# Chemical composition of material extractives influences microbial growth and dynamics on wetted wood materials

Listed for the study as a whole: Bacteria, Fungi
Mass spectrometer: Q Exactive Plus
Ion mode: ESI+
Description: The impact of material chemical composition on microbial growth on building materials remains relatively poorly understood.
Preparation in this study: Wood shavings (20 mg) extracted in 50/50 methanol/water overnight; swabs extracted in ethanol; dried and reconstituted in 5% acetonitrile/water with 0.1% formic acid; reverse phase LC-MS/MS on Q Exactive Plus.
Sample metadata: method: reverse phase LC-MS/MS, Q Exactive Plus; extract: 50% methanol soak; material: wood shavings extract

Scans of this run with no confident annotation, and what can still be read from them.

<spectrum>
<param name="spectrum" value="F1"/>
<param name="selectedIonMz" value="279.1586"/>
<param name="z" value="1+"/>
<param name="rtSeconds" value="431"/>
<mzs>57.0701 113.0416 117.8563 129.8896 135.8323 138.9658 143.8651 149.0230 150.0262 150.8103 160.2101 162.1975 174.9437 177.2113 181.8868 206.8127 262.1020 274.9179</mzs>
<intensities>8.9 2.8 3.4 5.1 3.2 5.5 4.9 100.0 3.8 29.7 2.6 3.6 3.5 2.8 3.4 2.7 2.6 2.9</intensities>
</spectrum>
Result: Ion C16H23O4+, likely [M+H]+ of C16H22O4; structure open. Class: Benzene and substituted derivatives.
Candidates for C16H22O4 [M+H]+, with the chance of each: Dibutyl phthalate, CCCCOC(=O)c1ccccc1C(=O)OCCCC: 30%; Diisobutyl phthalate, CC(C)COC(=O)c1ccccc1C(=O)OCC(C)C: 8%; MEHP, CCCCC(CC)COC(=O)c1ccccc1C(=O)O: 3%; none of these: 59%
Peak assignments: 57.0701 = C4H9+; 149.0230 = C8H5O3+

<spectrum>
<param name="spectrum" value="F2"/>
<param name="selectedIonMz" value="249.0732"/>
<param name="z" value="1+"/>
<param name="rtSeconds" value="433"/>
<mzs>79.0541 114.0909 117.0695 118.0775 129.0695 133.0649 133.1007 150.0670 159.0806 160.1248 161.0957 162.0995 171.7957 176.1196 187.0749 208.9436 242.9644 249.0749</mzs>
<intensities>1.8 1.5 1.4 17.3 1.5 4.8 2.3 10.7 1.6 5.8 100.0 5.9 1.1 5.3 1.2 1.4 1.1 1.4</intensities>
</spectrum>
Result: [M+Na]+ of C11H14O5; best candidate, uncertain: COc1cc(C(=O)CCO)cc(OC)c1O. Class: Organooxygen compounds. This ion alone may not settle the call.
Peak assignments: 118.0775 = C9H10+•; 133.0649 = C9H9O+; 150.0670 = C9H10O2+•; 249.0749 = precursor

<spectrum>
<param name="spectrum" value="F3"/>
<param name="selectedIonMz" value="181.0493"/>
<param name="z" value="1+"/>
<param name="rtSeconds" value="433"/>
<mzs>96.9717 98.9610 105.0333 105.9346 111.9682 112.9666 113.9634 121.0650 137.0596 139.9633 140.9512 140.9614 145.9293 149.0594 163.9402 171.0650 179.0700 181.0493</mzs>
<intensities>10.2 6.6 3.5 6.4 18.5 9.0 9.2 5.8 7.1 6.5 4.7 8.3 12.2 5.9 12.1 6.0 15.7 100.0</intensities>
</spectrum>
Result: Ion formula C9H9O4+; adduct and structure open. A better scan would help confirm this.

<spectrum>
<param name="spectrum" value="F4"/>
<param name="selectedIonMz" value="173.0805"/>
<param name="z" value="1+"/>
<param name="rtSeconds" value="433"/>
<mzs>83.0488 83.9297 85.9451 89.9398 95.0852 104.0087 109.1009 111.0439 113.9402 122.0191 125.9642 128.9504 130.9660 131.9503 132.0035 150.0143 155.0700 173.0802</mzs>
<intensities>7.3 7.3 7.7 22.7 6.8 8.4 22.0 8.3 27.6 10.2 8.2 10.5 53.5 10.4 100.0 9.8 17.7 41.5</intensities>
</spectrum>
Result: Best ion formula, uncertain: C8H13O4+. A better scan would help confirm this. Much of the strong signal is not assigned to this ion.

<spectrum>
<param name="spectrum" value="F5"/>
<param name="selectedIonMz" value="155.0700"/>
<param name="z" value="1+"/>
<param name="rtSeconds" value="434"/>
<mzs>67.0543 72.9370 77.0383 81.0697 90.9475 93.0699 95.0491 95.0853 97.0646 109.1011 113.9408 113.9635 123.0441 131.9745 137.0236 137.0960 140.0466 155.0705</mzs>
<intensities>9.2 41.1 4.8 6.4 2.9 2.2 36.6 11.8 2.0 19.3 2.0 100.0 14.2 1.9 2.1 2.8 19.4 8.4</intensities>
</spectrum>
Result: Ion formula C8H11O3+; adduct and structure open. May be an in-source fragment. Much of the strong signal is not assigned to this ion.

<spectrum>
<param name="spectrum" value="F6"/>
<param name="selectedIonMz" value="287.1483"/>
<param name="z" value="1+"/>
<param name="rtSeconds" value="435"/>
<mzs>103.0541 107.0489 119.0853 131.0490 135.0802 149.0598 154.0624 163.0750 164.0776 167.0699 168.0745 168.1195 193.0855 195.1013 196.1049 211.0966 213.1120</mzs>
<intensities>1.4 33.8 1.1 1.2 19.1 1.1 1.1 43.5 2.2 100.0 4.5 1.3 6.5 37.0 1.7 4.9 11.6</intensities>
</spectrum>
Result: [M+H]+ of C14H22O6; a weak lead is COc1cc(CCCO)cc(OC)c1OC(CO)CO or something close to it. Class: Benzene and substituted derivatives.
Candidates for C14H22O6 [M+H]+, with the chance of each: COc1cc(CCCO)cc(OC)c1OC(CO)CO: 39%; none of these: 61%
Peak assignments: 107.0489 = C7H7O+; 135.0802 = C9H11O+; 167.0699 = C9H11O3+; 193.0855 = C11H13O3+ loss of C3H10O3; 195.1013 = C11H15O3+ loss of C3H8O3; 211.0966 = C11H15O4+ loss of C3H8O2; 213.1120 = C11H17O4+ loss of C3H6O2

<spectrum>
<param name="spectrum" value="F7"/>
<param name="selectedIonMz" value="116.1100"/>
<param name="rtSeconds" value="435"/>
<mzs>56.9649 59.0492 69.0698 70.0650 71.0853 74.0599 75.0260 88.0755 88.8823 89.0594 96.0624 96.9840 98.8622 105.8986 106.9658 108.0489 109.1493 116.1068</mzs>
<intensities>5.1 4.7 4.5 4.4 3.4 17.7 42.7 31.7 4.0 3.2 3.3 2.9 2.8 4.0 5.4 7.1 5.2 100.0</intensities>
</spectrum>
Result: Unassigned.

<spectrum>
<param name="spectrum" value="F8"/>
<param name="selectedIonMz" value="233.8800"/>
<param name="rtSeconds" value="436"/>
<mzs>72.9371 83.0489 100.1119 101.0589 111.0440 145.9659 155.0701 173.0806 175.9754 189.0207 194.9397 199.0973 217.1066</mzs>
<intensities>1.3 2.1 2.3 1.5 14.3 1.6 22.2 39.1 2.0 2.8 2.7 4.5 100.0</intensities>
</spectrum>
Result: Unknown.

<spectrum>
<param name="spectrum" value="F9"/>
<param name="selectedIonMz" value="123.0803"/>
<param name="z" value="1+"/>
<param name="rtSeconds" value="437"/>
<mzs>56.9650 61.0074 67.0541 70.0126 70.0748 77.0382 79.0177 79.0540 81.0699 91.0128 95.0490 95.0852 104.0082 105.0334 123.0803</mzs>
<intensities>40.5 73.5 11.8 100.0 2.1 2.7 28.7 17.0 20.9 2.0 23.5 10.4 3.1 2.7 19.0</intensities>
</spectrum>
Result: Ion C8H11O+, likely [M+H]+ of C8H10O; structure open.
Candidates for C8H10O [M+H]+, with the chance of each: 1-Phenylethanol, CC(O)c1ccccc1: 5%; 2-Methylbenzyl alcohol, Cc1ccccc1CO: 5%; 3-methylbenzyl alcohol, Cc1cccc(CO)c1: 4%; none of these: 86%
Peak assignments: 67.0541 = C5H7+ loss of C3H4O; 79.0177 = C5H3O+ loss of C3H8; 79.0540 = C6H7+ loss of C2H4O; 81.0699 = C6H9+ loss of C2H2O; 95.0490 = C6H7O+ loss of C2H4; 95.0852 = C7H11+ loss of CO; 123.0803 = precursor

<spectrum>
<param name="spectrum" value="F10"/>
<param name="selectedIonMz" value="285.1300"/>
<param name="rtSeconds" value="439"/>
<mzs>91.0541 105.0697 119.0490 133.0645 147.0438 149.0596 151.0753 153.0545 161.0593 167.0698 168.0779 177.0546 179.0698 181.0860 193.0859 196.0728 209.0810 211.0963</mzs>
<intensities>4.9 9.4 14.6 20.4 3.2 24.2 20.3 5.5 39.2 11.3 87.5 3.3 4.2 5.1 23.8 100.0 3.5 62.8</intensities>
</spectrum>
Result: By mass alone: 105.0697 C8H9+.

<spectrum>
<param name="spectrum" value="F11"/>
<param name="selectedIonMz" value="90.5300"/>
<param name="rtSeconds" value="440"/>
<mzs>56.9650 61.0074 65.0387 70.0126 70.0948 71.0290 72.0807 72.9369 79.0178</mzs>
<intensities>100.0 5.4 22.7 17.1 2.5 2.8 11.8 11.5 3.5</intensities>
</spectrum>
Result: No annotation.

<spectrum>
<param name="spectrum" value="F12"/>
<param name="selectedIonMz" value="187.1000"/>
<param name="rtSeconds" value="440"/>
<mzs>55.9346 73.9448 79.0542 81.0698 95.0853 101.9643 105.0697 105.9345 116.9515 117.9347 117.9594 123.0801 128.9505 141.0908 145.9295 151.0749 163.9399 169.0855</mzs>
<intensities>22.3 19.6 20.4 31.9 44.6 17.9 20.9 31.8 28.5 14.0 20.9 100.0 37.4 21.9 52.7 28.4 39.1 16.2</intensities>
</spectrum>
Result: By mass alone: 95.0853 C7H11+, 81.0698 C6H9+, 79.0542 C6H7+.

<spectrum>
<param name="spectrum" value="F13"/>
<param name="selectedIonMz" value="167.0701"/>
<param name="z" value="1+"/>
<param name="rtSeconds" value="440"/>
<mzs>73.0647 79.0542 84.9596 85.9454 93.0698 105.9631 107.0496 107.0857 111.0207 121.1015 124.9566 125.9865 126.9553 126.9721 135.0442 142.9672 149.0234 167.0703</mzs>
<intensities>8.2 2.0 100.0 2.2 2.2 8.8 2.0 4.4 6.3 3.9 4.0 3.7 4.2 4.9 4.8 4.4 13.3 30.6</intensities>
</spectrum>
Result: Ion C9H11O3+, likely [M+H]+ of C9H10O3; structure open. Much of the strong signal is not assigned to this ion.

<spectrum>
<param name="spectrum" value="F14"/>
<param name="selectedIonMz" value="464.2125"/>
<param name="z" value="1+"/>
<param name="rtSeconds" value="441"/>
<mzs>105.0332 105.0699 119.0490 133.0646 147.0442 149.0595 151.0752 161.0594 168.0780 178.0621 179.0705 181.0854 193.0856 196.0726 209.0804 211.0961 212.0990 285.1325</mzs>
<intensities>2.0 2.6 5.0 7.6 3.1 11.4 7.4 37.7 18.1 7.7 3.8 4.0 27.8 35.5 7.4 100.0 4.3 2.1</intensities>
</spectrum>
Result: [M+NH4]+ of C20H30O11; a weak lead is COc1cc(C=CCO)cc(OC)c1OC(CO)COC1OC(CO)C(O)C(O)C1O or something close to it.
Candidates for C20H30O11 [M+NH4]+, with the chance of each: COc1cc(C=CCO)cc(OC)c1OC(CO)COC1OC(CO)C(O)C(O)C1O: 39%; none of these: 61%
Peak assignments: 119.0490 = C8H7O+; 133.0646 = C9H9O+; 149.0595 = C9H9O2+; 151.0752 = C9H11O2+; 161.0594 = C10H9O2+; 168.0780 = C9H12O3+•; 193.0856 = C11H13O3+; 196.0726 = C10H12O4+•; 209.0804 = C11H13O4+; 211.0961 = C11H15O4+

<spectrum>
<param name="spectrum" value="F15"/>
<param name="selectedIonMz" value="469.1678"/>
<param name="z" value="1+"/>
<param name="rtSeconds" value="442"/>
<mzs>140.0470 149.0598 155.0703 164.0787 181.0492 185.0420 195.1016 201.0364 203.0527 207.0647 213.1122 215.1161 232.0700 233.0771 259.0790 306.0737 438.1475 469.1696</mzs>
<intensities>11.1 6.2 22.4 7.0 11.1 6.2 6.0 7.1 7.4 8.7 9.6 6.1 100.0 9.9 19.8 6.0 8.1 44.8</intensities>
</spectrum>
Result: [M+Na]+ of C20H30O11; a weak lead is COc1cc(C=CCO)cc(OC)c1OC(CO)COC1OC(CO)C(O)C(O)C1O or something close to it. This ion alone may not settle the call.
Peak assignments: 140.0470 = C7H8O3+•; 149.0598 = C9H9O2+; 155.0703 = C8H11O3+; 181.0492 = C9H9O4+; 185.0420 = C6H10NaO5+; 195.1016 = C11H15O3+; 201.0364 = C6H10NaO6+; 203.0527 = C6H12NaO6+; 207.0647 = C11H11O4+; 213.1122 = C11H17O4+; 232.0700 = C11H13NaO4+•; 233.0771 = C11H14NaO4+; 259.0790 = C9H16NaO7+; 469.1696 = precursor

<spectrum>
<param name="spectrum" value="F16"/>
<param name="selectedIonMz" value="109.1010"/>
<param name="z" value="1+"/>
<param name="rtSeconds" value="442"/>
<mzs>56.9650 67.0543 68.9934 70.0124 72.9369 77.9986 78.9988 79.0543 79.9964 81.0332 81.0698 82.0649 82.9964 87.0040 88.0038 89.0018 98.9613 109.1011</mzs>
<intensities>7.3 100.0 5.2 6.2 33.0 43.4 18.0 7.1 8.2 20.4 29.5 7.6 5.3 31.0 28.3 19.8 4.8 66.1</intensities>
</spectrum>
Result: Best ion formula, uncertain: C8H13+. May be an in-source fragment.

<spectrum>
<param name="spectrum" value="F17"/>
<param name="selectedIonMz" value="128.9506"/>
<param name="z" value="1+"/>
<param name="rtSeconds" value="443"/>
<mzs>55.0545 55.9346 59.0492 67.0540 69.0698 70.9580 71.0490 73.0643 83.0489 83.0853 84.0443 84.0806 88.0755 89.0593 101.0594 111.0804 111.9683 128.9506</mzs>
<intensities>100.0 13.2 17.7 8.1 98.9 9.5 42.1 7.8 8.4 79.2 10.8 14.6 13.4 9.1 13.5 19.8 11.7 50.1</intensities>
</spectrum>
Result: No confident match or formula.

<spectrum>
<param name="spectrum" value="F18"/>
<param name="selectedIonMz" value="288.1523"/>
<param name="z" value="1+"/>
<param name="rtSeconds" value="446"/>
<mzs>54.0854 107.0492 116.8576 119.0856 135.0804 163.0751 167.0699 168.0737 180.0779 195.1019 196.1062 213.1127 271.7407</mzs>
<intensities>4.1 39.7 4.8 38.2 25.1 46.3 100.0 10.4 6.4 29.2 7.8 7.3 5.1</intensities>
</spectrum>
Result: By mass alone: 119.0856 C9H11+.

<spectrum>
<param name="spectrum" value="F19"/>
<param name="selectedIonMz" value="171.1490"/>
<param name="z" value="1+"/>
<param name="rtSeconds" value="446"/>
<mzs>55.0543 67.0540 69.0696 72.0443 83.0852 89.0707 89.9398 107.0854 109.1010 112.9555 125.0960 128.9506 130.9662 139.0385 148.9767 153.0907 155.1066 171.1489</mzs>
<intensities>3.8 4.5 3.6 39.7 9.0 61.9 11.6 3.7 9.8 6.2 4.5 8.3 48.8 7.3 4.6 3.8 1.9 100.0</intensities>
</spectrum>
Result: [M+H]+ of C9H18N2O; a weak lead is 3-Cyclohexyl-1,1-dimethylurea, CN(C)C(=O)NC1CCCCC1 or something close to it.
Candidates for C9H18N2O [M+H]+, with the chance of each: 3-Cyclohexyl-1,1-dimethylurea, CN(C)C(=O)NC1CCCCC1: 21%; none of these: 79%
Peak assignments: 55.0543 = C4H7+; 67.0540 = C5H7+; 69.0696 = C5H9+; 72.0443 = C3H6NO+ loss of C6H13N; 83.0852 = C6H11+ loss of C3H8N2O; 89.0707 = C3H9N2O+ loss of C6H10; 107.0854 = C8H11+ loss of CH8N2O; 109.1010 = C8H13+ loss of CH6N2O; 125.0960 = C8H13O+ loss of CH6N2; 171.1489 = precursor

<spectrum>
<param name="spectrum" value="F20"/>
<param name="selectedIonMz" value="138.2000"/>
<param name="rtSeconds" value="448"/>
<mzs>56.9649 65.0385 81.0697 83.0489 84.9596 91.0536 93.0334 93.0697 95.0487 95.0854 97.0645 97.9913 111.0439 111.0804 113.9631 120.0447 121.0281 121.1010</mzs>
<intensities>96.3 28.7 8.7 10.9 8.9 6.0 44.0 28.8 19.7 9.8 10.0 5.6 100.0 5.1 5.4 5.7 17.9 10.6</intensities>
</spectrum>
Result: Unassigned.

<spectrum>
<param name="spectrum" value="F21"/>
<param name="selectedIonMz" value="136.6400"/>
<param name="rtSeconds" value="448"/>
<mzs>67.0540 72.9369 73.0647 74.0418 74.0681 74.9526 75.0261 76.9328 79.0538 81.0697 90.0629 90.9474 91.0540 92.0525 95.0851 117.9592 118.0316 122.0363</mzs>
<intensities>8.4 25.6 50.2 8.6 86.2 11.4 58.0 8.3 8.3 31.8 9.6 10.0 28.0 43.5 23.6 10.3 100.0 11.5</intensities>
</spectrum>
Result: Not annotated.

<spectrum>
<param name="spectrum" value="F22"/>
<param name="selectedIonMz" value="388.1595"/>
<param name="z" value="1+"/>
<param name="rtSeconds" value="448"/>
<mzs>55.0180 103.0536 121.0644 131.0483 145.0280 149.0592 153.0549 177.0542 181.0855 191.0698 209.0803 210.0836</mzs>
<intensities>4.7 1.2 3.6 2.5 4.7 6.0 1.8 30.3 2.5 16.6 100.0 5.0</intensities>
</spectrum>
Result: Likely sinapaldehyde glucoside, COc1cc(C=CC=O)cc(OC)c1OC1OC(CO)C(O)C(O)C1O or a close isomer (C17H22O9, [M+NH4]+). Class: Organooxygen compounds.
Candidates for C17H22O9 [M+NH4]+, with the chance of each: sinapaldehyde glucoside, COc1cc(C=CC=O)cc(OC)c1OC1OC(CO)C(O)C(O)C1O: 44%; none of these: 56%
Peak assignments: 55.0180 = C3H3O+; 145.0280 = C9H5O2+; 149.0592 = C9H9O2+; 177.0542 = C10H9O3+; 191.0698 = C11H11O3+; 209.0803 = C11H13O4+

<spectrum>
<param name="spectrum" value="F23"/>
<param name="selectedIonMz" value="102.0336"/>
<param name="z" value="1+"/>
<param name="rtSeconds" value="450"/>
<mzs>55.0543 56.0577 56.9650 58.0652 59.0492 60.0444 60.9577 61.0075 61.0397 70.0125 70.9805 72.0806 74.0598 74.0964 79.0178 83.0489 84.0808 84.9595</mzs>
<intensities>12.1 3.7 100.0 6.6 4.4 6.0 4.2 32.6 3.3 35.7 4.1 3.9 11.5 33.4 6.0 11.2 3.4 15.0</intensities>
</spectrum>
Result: Unknown.

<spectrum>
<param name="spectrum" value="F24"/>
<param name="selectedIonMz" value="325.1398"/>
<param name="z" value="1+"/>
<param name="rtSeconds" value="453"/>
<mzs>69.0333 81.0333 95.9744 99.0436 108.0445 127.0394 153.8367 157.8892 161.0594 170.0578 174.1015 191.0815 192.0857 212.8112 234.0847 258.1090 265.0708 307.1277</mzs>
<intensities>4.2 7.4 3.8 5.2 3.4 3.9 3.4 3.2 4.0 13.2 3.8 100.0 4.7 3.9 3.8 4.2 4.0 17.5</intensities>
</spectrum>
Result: Likely Quinoxalinedione + 2Methyl +, Cc1cc2[nH]c(=O)c(=O)n(CC(O)C(O)C(O)CO)c2cc1C (C15H20N2O6, [M+H]+). Class: Diazanaphthalenes.
Candidates for C15H20N2O6 [M+H]+, with the chance of each: Quinoxalinedione + 2Methyl +, Cc1cc2[nH]c(=O)c(=O)n(CC(O)C(O)C(O)CO)c2cc1C: 80%; none of these: 20%
Peak assignments: 69.0333 = C4H5O+; 81.0333 = C5H5O+; 99.0436 = C5H7O2+; 170.0578 = C8H10O4+•; 191.0815 = C10H11N2O2+; 307.1277 = C15H19N2O5+ loss of H2O

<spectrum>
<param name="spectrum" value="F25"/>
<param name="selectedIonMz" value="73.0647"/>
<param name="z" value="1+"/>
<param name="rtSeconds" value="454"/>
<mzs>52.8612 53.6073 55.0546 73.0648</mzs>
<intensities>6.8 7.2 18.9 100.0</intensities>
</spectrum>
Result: Ion formula C4H9O+; adduct and structure open. A better scan would help confirm this.
Candidates for C4H8O [M+H]+, with the chance of each: 2-methylpropanal, CC(C)C=O: 14%; Butanone, CCC(C)=O: 7%; Butanal, CCCC=O: 3%; none of these: 76%
Peak assignments: 55.0546 = C4H7+ loss of H2O; 73.0648 = precursor
